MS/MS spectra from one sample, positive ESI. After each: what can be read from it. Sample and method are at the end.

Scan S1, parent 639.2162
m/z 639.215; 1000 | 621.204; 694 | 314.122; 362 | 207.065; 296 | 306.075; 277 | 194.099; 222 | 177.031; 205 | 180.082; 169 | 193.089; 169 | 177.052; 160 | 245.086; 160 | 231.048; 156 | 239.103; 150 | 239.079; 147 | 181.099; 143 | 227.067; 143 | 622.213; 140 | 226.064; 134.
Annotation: Precursor loses H2O to 621.204. Ranked ion formulas (unconfirmed): C36H35N2O7S+ 0.25. Observed at 191 s.

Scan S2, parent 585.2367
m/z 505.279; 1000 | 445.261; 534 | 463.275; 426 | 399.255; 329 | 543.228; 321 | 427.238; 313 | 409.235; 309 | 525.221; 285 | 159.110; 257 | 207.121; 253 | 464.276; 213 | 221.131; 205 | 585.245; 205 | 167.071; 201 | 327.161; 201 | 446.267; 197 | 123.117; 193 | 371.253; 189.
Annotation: Precursor loses C2H2O to 543.228. Observed at 192 s.

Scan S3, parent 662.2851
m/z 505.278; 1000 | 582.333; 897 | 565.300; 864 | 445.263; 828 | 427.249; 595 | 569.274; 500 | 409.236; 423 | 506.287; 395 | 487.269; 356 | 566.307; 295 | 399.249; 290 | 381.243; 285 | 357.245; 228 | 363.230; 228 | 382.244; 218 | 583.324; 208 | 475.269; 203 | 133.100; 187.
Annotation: Tentative composition C30H48NO13S+. (p = 0.82). Observed at 193 s.
Fragment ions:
- 133.100 C10H13+
- 363.230 C25H31O2+
- 475.269 C27H39O7+
- 505.278 C28H41O8+
- 565.300 C30H45O10+ (H3NO3S lost)
- 569.274 C29H45O9S+ (CH3NO4 lost)

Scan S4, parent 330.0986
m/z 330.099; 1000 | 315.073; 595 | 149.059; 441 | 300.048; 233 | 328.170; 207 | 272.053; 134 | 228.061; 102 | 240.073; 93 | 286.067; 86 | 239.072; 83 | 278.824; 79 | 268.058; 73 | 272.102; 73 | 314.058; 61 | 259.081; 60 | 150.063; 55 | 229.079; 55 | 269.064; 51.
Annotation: Tentative composition C17H16NO6+. This scan alone may not settle the call. (p = 0.82). Observed at 196 s.
Fragment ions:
- 149.059 C9H9O2+
- 239.072 C15H11O3+ (C2H5NO3 lost)
- 300.048 C15H10NO6+ (C2H6 lost)
- 330.099 C17H16NO6+ (precursor)

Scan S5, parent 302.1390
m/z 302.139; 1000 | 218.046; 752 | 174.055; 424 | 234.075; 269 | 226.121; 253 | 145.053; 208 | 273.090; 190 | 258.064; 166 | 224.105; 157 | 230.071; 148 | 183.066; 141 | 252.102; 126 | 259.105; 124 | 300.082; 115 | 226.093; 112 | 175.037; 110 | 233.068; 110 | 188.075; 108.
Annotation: Tentative composition C17H20NO4+. (p = 0.88). Observed at 196 s.
Fragment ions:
- 174.055 C10H8NO2+
- 183.066 C9H11O4+
- 218.046 C11H8NO4+ (C6H12 lost)
- 234.075 C12H12NO4+ (C5H8 lost)
- 252.102 C16H14NO2+ (CH6O2 lost)
- 302.139 C17H20NO4+ (precursor)

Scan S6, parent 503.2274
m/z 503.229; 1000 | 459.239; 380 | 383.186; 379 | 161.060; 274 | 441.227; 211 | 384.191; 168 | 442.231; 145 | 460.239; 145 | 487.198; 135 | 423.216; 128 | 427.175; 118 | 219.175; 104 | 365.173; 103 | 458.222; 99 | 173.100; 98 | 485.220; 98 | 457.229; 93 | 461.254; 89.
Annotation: Tentative composition C27H35O9+. (p = 0.58). Observed at 202 s.
Fragment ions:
- 161.060 C10H9O2+
- 219.175 C15H23O+
- 365.173 C23H25O4+
- 383.186 C23H27O5+
- 423.216 C26H31O5+ (CH4O4 lost)
- 427.175 C24H27O7+ (C3H8O2 lost)
- 441.227 C26H33O6+ (CH2O3 lost)
- 459.239 C26H35O7+ (CO2 lost)
- 485.220 C27H33O8+ (H2O lost)
- 487.198 C26H31O9+ (CH4 lost)
- 503.229 C27H35O9+ (precursor)
Chance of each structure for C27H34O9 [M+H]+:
- Cyclocalamin, COC(=O)CC1OC(C)(C)C2C(=O)C(O)C3(C)C(CCC4(C)C(c5ccoc5)OC(=O)C5OC543)C12C: 0.10
- Isocyclocalamin, COC(=O)CC1OC(C)(C)C2C(O)C(=O)C3(C)C(CCC4(C)C(c5ccoc5)OC(=O)C5OC543)C12C: 0.08
- something else: 0.82

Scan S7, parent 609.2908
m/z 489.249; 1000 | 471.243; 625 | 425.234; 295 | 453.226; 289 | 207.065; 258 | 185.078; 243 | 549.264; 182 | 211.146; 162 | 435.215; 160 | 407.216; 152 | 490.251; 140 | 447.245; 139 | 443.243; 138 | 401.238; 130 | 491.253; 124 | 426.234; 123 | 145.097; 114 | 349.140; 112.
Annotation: Tentative composition C31H45O12+. This scan alone may not settle the call. (p = 0.79). Observed at 203 s.
Fragment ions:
- 207.065 C11H11O4+
- 401.238 C17H37O10+
- 425.234 C26H33O5+
- 443.243 C26H35O6+
- 471.243 C20H39O12+
- 489.249 C27H37O8+

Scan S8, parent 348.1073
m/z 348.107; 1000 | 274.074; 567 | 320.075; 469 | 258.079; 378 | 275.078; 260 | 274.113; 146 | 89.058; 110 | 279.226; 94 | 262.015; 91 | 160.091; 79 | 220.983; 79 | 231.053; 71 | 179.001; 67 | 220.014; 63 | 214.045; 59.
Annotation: Tentative composition C17H18NO7+. Another ion of the same compound would help confirm this. (p = 0.60). Observed at 204 s.
Fragment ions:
- 274.074 C14H12NO5+ (C3H6O2 lost)
- 320.075 C15H14NO7+ (C2H4 lost)
- 348.107 C17H18NO7+ (precursor)

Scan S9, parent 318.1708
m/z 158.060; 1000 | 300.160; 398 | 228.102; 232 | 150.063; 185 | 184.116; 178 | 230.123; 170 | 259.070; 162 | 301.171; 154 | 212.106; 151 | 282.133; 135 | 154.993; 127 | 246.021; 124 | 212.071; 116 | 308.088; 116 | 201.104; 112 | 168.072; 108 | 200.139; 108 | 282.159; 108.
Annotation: Ion formula C18H24NO4+; adduct and structure open. Observed at 211 s.

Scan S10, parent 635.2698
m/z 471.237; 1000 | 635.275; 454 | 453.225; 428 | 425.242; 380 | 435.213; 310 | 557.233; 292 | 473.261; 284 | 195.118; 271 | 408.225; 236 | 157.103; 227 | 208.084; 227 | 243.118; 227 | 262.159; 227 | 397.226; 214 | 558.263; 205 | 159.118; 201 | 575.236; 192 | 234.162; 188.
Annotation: By mass alone: 159.118 C12H15+, 157.103 C12H13+. Observed at 213 s.

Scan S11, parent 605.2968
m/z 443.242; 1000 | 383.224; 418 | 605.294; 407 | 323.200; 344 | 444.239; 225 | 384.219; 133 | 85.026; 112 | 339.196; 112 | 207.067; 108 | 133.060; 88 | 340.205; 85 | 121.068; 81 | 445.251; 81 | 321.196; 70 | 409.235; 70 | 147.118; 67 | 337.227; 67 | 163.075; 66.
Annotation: Tentative composition C32H45O11+. This scan alone may not settle the call. (p = 0.72). Observed at 214 s.
Fragment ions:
- 147.118 C11H15+
- 163.075 C10H11O2+
- 207.067 C11H11O4+
- 323.200 C22H27O2+
- 339.196 C22H27O3+
- 383.224 C24H31O4+
- 409.235 C26H33O4+
- 443.242 C26H35O6+
- 605.294 C32H45O11+ (precursor)
Chance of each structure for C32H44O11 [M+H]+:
- CC(=O)OC1C(c2ccc(=O)oc2)C2(C)CCC3C(CCC4CC(OC5OC(CO)C(O)C(O)C5O)CCC43C)C23OC13: 0.14
- CC(=O)OC1CC2(O)C3CCC4=CC(OC5OC(CO)C(O)C(O)C5O)CCC4(C)C3CCC2(C)C1c1ccc(=O)oc1: 0.04
- something else: 0.82

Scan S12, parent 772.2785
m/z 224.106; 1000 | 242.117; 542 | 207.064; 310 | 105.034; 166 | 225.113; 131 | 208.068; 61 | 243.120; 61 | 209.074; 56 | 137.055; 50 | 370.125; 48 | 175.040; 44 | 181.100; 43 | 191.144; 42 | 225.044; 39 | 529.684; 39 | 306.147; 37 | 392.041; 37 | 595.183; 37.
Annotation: Tentative composition C38H46NO16+. (p = 0.61). Observed at 215 s.
Fragment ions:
- 105.034 C7H5O+
- 175.040 C10H7O3+
- 191.144 C13H19O+
- 207.064 C11H11O4+
- 224.106 C15H14NO+
- 225.113 C12H17O4+
- 242.117 C15H16NO2+
- 370.125 C27H16NO+

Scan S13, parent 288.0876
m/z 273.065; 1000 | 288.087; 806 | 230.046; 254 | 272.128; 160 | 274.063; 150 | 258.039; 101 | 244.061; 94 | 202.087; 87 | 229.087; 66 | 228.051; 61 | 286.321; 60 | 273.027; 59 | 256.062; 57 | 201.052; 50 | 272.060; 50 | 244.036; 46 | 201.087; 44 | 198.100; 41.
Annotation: Tentative composition C15H14NO5+. (p = 0.60). Observed at 216 s.
Fragment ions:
- 202.087 C12H12NO2+ (C3H2O3 lost)
- 229.087 C14H13O3+ (CHNO2 lost)
- 230.046 C12H8NO4+ (C3H6O lost)
- 244.061 C13H10NO4+ (C2H4O lost)
- 256.062 C14H10NO4+ (CH4O lost)
- 258.039 C13H8NO5+ (C2H6 lost)
- 288.087 C15H14NO5+ (precursor)

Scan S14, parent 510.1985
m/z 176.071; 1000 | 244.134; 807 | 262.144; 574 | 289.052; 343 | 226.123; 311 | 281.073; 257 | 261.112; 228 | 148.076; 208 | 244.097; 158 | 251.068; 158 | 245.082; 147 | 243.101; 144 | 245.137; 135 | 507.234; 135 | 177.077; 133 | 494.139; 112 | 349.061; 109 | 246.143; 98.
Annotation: Tentative composition C24H32NO11+. This scan alone may not settle the call. (p = 0.80). Observed at 219 s.
Fragment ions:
- 176.071 C10H10NO2+
- 226.123 C15H16NO+
- 243.101 C15H15O3+
- 244.097 C14H14NO3+
- 244.134 C15H18NO2+
- 245.082 C14H13O4+
- 261.112 C15H17O4+
- 262.144 C15H20NO3+

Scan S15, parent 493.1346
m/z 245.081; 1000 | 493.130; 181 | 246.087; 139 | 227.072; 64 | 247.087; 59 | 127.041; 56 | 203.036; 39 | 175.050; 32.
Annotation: Tentative composition C23H25O12+. (p = 0.89). Observed at 220 s.
Fragment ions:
- 227.072 C14H11O3+
- 245.081 C14H13O4+
- 493.130 C23H25O12+ (precursor)

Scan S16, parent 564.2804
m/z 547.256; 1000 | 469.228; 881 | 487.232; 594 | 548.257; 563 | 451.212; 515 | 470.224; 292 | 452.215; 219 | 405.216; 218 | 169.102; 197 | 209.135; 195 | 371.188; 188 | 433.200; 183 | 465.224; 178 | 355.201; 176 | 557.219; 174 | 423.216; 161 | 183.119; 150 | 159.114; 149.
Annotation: Tentative composition C29H42NO10+. (p = 0.63). Observed at 221 s.
Fragment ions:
- 169.102 C13H13+
- 371.188 C22H27O5+
- 423.216 C26H31O5+
- 433.200 C27H29O5+
- 451.212 C27H31O6+
- 465.224 C28H33O6+ (CH9NO4 lost)
- 487.232 C27H35O8+ (C2H7NO2 lost)
- 547.256 C29H39O10+ (NH3 lost)

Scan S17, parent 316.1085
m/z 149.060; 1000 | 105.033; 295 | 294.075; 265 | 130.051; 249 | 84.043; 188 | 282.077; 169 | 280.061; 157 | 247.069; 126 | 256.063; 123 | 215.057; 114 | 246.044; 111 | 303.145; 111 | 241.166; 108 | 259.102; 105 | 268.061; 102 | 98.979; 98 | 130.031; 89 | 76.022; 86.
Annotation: No annotation. Observed at 223 s.

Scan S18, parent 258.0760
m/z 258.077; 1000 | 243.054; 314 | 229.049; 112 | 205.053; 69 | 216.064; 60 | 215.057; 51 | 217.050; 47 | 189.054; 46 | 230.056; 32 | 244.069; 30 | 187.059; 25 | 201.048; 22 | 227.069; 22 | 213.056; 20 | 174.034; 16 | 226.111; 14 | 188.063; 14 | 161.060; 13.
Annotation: Likely formula C14H11NO4 ([M+H]+, ion C14H12NO4+). (p = 0.89). Observed at 224 s.
Fragment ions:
- 161.060 C10H9O2+ (C4H3NO2 lost)
- 189.054 C11H9O3+ (C3H3NO lost)
- 213.056 C13H9O3+ (CH3NO lost)
- 217.050 C12H9O4+ (C2H3N lost)
- 229.049 C13H9O4+ (CH3N lost)
- 258.077 C14H12NO4+ (precursor)

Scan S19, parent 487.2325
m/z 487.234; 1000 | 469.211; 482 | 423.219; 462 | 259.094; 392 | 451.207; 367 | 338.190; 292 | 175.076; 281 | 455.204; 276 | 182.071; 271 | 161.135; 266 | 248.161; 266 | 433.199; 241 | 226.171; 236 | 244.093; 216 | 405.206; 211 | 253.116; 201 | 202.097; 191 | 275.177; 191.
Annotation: Tentative composition C27H35O8+. This scan alone may not settle the call. Observed at 226 s.

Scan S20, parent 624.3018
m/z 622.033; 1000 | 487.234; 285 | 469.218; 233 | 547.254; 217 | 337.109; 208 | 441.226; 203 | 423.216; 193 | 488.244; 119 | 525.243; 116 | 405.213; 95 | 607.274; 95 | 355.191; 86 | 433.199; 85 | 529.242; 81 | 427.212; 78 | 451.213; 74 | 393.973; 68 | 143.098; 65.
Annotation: Tentative composition C31H46NO12+. Observed at 227 s.

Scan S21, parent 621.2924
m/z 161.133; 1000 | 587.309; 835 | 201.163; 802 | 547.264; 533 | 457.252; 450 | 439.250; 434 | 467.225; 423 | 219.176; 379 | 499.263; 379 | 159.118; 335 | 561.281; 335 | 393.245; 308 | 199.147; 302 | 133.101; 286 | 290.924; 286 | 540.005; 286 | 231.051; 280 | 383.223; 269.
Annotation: Precursor loses H2S to 587.309. By mass alone: 161.133 C12H17+, 159.118 C12H15+. Observed at 229 s.

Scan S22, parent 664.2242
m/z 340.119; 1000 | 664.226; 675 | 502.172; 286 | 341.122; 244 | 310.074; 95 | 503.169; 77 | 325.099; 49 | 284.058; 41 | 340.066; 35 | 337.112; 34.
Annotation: Precursor loses C6H10O5 to 502.172, C12H20O10 to 340.119. Ranked ion formulas (unconfirmed): C31H38NO15+ 0.35. Observed at 239 s.

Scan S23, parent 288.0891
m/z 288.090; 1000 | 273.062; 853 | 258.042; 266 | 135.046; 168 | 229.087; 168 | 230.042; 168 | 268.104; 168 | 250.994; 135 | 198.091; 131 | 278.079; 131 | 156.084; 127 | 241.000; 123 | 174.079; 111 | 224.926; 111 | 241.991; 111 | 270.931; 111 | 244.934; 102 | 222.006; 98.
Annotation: Ion formula C15H14NO5+; adduct and structure open. This scan alone may not settle the call. Observed at 239 s.

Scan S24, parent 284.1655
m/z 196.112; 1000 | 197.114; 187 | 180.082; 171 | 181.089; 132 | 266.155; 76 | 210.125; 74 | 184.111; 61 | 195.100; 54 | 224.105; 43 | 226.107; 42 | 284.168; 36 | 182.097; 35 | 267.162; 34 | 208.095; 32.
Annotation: Likely formula C18H21NO2 ([M+H]+, ion C18H22NO2+). (p = 0.85). Observed at 242 s.
Fragment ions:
- 180.082 C13H10N+
- 184.111 C13H14N+
- 196.112 C14H14N+ (C4H8O2 lost)
- 266.155 C18H20NO+ (H2O lost)
- 284.168 C18H22NO2+ (precursor)

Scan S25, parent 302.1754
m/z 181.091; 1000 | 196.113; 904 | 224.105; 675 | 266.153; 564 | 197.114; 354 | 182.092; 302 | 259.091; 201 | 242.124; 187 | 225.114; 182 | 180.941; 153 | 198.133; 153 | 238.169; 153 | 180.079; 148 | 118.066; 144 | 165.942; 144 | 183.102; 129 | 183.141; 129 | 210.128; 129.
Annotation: Tentative composition C18H24NO3+. Some main peaks are unassigned, so the spectrum may be mixed. Observed at 243 s.

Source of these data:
Sample origin: Citrus sinensis
Acquired on: maXis 4G
Study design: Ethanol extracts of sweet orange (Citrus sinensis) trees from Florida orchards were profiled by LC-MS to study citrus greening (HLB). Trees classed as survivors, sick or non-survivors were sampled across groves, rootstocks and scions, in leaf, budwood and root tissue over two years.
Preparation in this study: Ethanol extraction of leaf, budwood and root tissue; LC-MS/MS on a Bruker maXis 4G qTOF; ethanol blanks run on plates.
Setting: orchard grove
Strain: Valencia scion
Genotype: rootstock Swingle
Disease rating: 2.5
Extract: ethanol
Material: Roots
Project: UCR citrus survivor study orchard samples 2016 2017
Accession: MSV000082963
